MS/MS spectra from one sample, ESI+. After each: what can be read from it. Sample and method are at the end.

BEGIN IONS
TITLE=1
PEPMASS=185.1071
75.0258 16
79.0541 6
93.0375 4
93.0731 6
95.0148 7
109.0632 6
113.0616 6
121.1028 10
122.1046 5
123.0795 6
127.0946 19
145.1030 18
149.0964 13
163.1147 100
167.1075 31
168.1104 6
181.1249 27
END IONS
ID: Fragments with one fitting formula: 79.0541 C6H7+. tR 2.9 min.

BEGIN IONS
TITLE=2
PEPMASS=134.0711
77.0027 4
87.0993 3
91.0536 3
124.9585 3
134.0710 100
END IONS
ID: C7H8N3+; most likely C7H7N3 as [M+H]+. No structure assigned. tR 2.9 min.

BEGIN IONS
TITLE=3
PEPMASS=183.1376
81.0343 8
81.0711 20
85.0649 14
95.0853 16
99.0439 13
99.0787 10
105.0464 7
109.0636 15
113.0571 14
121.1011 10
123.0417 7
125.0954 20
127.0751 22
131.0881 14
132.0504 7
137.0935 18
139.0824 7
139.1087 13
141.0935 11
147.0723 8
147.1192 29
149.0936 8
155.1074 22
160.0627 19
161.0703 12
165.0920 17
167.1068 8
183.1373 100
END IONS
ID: Ion formula C11H19O2+; adduct and structure open. tR 2.9 min.

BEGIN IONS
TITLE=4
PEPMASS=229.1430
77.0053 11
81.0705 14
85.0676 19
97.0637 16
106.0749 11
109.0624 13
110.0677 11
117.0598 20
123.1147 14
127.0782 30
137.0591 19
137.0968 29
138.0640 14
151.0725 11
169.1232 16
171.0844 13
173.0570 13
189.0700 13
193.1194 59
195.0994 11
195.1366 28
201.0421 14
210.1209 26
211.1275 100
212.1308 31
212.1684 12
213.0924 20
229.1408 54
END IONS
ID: Fragments with one fitting formula: 137.0968 C9H13O+, 81.0705 C6H9+. tR 2.9 min.

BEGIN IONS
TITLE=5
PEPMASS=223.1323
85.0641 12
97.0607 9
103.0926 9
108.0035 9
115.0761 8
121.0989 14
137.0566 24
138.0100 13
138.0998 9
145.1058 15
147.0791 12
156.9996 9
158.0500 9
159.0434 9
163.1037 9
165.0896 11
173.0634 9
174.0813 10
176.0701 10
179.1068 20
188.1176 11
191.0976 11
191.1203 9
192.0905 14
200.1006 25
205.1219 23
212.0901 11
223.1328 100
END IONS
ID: Ion formula probably C13H19O3+. tR 3.0 min.

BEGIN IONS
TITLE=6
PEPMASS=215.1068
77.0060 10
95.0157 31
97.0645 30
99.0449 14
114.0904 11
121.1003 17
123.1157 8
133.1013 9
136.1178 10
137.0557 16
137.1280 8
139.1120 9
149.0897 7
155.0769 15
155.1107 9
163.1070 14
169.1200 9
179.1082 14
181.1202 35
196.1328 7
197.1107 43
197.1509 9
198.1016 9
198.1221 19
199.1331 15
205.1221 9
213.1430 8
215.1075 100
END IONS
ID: Fragments with one fitting formula: 139.1120 C9H15O+, 133.1013 C10H13+, 121.1003 C9H13+, 99.0449 C5H7O2+. tR 3.0 min.

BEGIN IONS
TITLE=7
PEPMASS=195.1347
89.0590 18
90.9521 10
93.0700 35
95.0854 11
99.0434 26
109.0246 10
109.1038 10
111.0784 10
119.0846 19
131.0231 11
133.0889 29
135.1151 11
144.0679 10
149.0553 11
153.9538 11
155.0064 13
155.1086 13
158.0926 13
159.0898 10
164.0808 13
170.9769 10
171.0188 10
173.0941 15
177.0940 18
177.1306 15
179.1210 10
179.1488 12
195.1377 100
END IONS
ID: Fragments with one fitting formula: 119.0846 C9H11+, 89.0590 C4H9O2+. Possible markers: 89.0590 (polyethylene glycol unit). tR 3.0 min.

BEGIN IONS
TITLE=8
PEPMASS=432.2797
87.0446 4 C4H7O2+
89.0598 27 C4H9O2+
107.0708 5 C4H11O3+
131.0706 4 C6H11O3+
133.0859 34 C6H13O3+
177.1115 12 C8H17O4+
194.9979 5
221.1395 9
266.1682 5
415.2531 100 C18H39O10+ (loss of NH3)
416.2561 21
432.2806 41 C18H42NO10+ precursor
END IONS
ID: [M+NH4]+ of C18H38O10, probably Nonaethylene glycol, OCCOCCOCCOCCOCCOCCOCCOCCOCCO. Likely class: Organooxygen compounds. Estimated probability 0.83. tR 3.1 min.
Chance of each structure for C18H38O10 [M+NH4]+: Nonaethylene glycol, OCCOCCOCCOCCOCCOCCOCCOCCOCCO (0.83) | other (0.17)

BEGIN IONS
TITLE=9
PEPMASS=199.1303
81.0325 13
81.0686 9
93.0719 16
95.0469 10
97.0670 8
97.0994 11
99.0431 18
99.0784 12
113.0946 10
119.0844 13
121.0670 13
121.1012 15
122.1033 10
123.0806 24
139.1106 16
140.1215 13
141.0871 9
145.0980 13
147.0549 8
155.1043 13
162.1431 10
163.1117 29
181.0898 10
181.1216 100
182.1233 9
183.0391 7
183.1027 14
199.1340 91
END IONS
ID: Mass differences fit 3 H2O to 145.0980. Fragments with one fitting formula: 123.0806 C8H11O+. tR 3.1 min.

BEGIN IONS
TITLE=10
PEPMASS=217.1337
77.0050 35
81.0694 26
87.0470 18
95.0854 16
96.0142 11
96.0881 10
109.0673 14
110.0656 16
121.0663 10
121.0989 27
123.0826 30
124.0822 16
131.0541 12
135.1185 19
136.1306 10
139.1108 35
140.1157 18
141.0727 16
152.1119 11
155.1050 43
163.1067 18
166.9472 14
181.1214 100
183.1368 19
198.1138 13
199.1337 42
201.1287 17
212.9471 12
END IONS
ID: Ion formula probably C13H17N2O+. A better scan would help confirm this. Much of the strong signal is not assigned to this ion. tR 3.1 min.

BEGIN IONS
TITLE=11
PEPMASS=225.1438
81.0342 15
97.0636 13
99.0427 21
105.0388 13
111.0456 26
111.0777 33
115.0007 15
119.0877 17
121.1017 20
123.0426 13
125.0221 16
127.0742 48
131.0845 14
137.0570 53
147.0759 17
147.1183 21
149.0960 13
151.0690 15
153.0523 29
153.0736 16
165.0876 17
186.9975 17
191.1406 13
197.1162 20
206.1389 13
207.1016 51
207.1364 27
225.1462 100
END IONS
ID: Fragments with one fitting formula: 121.1017 C9H13+. tR 3.1 min.

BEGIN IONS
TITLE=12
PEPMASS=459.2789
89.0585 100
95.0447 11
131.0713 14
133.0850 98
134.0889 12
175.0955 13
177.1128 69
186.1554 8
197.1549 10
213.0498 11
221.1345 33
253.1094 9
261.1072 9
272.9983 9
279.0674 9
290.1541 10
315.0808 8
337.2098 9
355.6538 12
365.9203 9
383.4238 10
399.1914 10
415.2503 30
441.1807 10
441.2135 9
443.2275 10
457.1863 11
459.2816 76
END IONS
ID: Ion formula C20H43O11+; adduct and structure open. tR 3.2 min.

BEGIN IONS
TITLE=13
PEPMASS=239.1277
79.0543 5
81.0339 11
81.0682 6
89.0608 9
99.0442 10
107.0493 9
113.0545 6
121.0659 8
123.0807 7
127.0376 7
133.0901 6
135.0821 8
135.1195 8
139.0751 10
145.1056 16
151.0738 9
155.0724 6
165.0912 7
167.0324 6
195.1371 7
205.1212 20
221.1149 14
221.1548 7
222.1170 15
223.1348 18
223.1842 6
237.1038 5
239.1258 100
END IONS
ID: Ion formula probably C13H19O4+. The call may need more than this one scan. tR 3.2 min.

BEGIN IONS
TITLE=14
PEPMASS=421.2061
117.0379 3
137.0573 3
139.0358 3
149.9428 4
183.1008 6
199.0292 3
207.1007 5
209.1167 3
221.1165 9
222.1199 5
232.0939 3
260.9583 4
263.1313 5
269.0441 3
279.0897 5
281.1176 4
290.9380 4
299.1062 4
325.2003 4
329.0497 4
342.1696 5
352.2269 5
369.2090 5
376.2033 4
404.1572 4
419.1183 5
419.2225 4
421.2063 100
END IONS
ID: Ion formula probably C17H34NaO10+. This ion alone may not settle the call. tR 3.2 min.

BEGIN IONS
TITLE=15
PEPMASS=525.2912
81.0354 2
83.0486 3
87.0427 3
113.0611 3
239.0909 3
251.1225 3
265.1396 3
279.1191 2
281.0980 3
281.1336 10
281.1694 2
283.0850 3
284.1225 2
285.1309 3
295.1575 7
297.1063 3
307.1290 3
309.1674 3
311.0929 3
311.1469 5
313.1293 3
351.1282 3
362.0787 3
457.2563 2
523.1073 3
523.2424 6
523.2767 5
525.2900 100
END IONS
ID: Ion formula probably C22H46NaO12+. This ion alone may not settle the call. tR 3.2 min.

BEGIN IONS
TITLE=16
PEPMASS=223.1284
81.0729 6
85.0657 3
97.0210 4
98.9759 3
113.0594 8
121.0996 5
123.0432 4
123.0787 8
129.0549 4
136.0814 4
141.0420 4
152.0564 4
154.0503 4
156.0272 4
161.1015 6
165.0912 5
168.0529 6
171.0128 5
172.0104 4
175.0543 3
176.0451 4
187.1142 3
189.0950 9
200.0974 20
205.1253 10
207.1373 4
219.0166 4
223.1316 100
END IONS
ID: Unknown. tR 3.2 min.

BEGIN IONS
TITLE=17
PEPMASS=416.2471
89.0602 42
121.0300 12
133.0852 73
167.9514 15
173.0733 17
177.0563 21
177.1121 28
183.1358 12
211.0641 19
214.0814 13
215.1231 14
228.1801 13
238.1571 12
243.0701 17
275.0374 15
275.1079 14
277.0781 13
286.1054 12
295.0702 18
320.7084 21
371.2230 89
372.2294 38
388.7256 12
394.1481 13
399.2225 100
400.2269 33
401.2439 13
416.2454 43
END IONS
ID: Ion formula probably C17H38NO10+. A better scan would help confirm this. Much of the strong signal is not assigned to this ion. tR 3.2 min.

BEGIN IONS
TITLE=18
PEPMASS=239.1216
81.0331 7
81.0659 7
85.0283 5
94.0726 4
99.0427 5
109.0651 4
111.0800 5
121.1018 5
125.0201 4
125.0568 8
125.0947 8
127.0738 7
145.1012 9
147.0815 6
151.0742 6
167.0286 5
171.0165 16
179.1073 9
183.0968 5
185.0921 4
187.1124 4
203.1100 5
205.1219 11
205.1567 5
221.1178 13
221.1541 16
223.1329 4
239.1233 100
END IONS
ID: Fragments with one fitting formula: 145.1012 C11H13+, 121.1018 C9H13+, 109.0651 C7H9O+. tR 3.2 min.

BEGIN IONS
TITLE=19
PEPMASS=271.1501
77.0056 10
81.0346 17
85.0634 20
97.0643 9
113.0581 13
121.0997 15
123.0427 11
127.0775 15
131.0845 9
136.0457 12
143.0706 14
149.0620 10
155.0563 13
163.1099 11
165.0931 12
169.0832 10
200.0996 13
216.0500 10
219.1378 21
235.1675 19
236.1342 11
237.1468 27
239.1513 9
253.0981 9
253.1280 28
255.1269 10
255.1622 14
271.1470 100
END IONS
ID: Fragments with one fitting formula: 131.0845 C10H11+. tR 3.3 min.

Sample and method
Acquired on: maXis
Study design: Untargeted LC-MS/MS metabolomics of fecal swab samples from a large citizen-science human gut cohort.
Run type: blank
Data set: AmericanGut3K dataset
Tags: Fecal
MassIVE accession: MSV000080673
